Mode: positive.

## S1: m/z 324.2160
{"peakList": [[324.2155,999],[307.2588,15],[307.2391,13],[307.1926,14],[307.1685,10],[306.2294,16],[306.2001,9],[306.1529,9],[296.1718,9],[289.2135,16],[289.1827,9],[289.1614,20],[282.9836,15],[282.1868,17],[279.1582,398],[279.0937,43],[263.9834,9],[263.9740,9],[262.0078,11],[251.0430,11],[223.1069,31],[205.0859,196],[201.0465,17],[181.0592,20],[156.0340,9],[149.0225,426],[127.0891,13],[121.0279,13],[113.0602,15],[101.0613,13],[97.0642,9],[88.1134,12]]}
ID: Ion formula C18H30NO4+; adduct and structure open. A better scan would help confirm this. (p = 0.96). tR 0.2 min.
Annotated peaks: 324.2155: C18H30NO4+ (precursor); 279.1582: C16H23O4+ (loss of C2H7N); 149.0225: C8H5O3+ (loss of C10H25NO)

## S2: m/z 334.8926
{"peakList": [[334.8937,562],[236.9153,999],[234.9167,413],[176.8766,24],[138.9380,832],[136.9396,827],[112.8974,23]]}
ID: Reads as inorganic or metal-containing ion. (p = 0.80). tR 0.4 min.

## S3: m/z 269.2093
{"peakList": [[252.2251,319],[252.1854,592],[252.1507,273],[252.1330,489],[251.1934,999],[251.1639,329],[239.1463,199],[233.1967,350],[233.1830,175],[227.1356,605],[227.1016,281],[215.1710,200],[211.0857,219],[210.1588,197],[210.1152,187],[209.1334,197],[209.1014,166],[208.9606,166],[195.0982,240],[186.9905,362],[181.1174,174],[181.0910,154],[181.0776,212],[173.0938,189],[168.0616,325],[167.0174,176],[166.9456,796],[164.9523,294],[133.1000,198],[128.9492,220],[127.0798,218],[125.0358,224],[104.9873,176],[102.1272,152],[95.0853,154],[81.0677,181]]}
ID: Tentative composition C16H29O3+. A better scan would help confirm this. tR 0.1 min.

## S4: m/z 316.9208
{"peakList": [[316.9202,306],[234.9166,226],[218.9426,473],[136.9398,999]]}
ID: Likely salt cluster ion: C4H9O8PNaK2+. (p = 0.97). tR 0.4 min.

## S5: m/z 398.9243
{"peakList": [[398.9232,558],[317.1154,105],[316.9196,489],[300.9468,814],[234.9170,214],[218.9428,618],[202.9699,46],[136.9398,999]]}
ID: Reads as inorganic or metal-containing ion. (p = 0.80). tR 0.4 min.

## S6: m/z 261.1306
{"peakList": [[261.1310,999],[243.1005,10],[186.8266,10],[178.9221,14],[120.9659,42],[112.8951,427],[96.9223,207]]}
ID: Reads as inorganic or metal-containing ion. (p = 0.80). tR 0.4 min.

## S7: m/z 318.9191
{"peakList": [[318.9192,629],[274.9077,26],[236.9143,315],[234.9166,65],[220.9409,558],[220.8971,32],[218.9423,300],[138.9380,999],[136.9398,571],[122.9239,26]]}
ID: Reads as inorganic or metal-containing ion. (p = 0.80). tR 0.4 min.

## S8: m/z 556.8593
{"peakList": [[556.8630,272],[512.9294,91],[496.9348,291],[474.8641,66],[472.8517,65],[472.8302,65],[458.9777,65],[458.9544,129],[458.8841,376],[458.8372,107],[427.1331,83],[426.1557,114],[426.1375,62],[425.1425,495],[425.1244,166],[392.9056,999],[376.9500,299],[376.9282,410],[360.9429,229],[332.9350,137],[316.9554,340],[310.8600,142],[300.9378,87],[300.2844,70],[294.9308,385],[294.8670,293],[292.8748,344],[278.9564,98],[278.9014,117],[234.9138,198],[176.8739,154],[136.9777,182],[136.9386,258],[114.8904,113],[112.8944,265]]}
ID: Reads as inorganic or metal-containing ion. A better scan would help confirm this. (p = 0.54). tR 0.5 min.

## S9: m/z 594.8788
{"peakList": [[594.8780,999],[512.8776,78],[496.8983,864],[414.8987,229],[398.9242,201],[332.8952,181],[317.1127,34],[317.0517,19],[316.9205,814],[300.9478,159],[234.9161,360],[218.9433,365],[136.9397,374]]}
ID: Reads as inorganic or metal-containing ion. (p = 0.80). tR 0.4 min.

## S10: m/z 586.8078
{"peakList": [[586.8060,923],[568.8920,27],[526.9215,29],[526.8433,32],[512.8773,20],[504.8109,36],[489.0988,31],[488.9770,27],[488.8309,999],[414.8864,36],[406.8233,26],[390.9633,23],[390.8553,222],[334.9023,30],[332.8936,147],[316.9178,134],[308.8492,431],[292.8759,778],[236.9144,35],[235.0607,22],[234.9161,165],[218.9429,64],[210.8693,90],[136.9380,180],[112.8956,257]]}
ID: Reads as inorganic or metal-containing ion. (p = 0.80). tR 0.4 min.

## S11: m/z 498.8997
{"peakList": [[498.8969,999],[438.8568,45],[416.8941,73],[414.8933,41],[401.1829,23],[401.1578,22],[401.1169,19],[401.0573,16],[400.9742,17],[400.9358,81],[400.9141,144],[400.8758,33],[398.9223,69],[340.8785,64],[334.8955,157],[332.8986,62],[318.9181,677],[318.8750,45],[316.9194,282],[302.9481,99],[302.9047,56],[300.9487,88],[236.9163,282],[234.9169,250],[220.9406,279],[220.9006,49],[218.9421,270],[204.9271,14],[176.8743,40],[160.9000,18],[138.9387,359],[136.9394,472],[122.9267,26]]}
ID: Reads as inorganic or metal-containing ion. (p = 0.80). tR 0.4 min.

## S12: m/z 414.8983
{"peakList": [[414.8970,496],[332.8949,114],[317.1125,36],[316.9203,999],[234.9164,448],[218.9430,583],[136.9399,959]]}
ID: Reads as inorganic or metal-containing ion. (p = 0.80). tR 0.4 min.

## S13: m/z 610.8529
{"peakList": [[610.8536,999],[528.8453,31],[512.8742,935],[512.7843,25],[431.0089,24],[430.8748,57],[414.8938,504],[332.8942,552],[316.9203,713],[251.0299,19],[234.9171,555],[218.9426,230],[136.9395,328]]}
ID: Reads as inorganic or metal-containing ion. (p = 0.80). tR 0.4 min.

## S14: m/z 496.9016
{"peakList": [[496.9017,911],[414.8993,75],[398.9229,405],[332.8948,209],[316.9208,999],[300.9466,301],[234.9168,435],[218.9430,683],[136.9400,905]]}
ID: Reads as inorganic or metal-containing ion. (p = 0.80). tR 0.4 min.

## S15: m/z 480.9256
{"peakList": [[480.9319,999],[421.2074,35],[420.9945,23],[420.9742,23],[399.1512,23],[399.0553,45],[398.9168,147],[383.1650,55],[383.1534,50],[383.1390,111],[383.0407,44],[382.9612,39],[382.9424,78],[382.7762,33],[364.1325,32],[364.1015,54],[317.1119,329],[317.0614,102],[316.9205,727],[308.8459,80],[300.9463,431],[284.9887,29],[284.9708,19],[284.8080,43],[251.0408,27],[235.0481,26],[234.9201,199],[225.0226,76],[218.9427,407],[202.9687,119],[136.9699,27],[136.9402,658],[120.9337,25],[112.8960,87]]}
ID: Reads as inorganic or metal-containing ion. (p = 0.80). tR 0.5 min.

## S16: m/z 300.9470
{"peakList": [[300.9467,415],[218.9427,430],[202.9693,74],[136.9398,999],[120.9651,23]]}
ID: Reads as inorganic or metal-containing ion. (p = 0.80). tR 0.4 min.

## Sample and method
Species: Mus musculus
Material: sciatic nerve
Time: 24 weeks of age
Treatment: high-fat diet, diet reversed to control
Strain: C57BL/6
Project: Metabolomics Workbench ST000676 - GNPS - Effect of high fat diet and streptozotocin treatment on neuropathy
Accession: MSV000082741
